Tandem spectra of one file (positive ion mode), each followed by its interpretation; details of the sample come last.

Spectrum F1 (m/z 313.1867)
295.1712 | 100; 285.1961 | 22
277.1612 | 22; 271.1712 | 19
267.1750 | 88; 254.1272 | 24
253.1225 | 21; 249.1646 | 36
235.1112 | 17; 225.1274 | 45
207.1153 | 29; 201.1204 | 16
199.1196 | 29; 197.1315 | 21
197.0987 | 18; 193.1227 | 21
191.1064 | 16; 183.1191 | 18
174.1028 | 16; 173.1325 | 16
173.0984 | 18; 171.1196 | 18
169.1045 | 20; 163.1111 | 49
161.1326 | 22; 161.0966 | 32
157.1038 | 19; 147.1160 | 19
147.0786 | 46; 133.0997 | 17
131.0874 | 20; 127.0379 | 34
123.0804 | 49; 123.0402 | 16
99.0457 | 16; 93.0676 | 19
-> By mass alone: 99.0457 C5H7O2+. Elutes at 558 s.

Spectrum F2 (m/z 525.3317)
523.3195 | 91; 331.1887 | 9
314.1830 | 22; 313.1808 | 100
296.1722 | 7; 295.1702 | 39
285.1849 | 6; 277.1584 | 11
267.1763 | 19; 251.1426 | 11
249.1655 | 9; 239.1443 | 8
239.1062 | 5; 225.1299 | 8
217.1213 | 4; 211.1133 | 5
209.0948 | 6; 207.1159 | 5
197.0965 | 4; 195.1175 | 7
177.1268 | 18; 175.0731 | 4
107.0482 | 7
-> Tentative formulas, best first: C31H45N2O5+, score 0.10. Elutes at 561 s.

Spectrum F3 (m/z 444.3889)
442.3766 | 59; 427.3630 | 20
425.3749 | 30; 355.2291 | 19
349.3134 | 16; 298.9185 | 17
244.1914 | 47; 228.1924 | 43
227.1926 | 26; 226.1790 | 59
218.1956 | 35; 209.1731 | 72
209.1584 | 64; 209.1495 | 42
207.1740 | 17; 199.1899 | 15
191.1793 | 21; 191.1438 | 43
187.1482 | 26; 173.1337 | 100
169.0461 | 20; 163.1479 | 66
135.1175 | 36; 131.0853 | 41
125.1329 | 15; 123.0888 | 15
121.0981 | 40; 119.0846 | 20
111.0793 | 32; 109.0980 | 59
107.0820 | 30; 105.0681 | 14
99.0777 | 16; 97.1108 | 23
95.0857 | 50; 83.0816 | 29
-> Mass differences fit NH3 to 427.3630. Tentative composition C29H50NO2+. This scan alone may not settle the call. Much of the strong signal is not assigned to this ion. Elutes at 591 s.

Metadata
Organism: Euphorbia horrida
MS platform: Maxis II q-TOF
Preparation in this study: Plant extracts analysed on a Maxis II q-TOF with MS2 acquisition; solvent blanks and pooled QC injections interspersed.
Title: Various plant parts
Keywords: Euphorbia, LC-MS
Repository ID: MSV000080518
